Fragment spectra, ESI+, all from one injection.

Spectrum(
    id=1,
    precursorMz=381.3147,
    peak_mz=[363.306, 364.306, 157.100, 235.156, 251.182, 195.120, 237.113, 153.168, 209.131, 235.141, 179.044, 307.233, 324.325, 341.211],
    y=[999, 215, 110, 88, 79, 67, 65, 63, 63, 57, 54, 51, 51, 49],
    ion=["C27H39+ (loss of H2O)", "", "C12H13+", "", "", "", "", "", "C16H17+ (loss of C11H24O)", "", "", "", "", ""]
)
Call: Ion C27H41O+, likely [M+H]+ of C27H40O; structure open. Retention 6.4 min.

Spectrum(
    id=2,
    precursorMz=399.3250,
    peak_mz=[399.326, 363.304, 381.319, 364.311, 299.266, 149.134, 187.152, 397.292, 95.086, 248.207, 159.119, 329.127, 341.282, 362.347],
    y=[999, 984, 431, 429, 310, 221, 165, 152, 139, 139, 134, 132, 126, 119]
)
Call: The ion is C27H43O2+. Retention 6.4 min.

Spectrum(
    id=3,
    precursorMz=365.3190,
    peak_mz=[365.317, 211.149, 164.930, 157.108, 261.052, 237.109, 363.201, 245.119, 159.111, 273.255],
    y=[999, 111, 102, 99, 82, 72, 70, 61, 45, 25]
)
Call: Best ion formula, uncertain: C25H42Na+. Another ion of the same compound would help confirm this. Retention 7.0 min.

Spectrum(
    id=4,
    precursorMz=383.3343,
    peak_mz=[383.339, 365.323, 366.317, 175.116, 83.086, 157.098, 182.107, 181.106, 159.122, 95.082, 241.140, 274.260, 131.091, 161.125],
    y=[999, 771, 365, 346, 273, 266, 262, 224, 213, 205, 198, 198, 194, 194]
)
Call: Losses from the precursor: H2O to 365.323. Low-mass fragments fit 83.086 C6H11+. Retention 7.0 min.

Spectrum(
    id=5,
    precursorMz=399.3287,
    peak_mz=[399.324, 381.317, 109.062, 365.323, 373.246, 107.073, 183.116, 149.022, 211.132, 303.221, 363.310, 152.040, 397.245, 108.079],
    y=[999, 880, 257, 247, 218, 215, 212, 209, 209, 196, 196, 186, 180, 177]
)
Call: Best ion formula, uncertain: C27H43O2+. A better scan would help confirm this. Much of the strong signal is not assigned to this ion. Retention 7.0 min.

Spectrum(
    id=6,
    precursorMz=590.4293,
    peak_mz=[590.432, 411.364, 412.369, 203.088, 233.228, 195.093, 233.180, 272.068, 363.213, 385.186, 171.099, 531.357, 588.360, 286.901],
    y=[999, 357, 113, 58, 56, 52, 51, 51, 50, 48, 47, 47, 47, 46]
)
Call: Losses from the precursor: C3H9N to 531.357. Retention 7.2 min.

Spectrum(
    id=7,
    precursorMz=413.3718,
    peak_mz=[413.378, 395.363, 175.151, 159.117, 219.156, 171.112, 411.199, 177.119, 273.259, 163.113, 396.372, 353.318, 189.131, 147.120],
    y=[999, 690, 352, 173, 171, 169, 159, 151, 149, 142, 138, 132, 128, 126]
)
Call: Losses from the precursor: H2O to 395.363. Low-mass fragments fit 163.113 C11H15O+, 159.117 C12H15+. Retention 7.8 min.

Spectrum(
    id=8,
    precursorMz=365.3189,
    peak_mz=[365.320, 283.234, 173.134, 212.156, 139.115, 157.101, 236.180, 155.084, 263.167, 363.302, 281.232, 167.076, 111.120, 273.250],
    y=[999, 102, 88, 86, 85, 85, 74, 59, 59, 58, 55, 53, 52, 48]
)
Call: Low-mass fragments fit 157.101 C12H13+. Retention 8.8 min.

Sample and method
Species: Homo sapiens
Acquired on: maXis
Preparation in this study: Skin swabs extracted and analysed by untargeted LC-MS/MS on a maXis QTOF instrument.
Material: skin swab
Clinical group: psoriasis
Project: Skin psoriasis molecular cartography study - full data - Subject 1-22
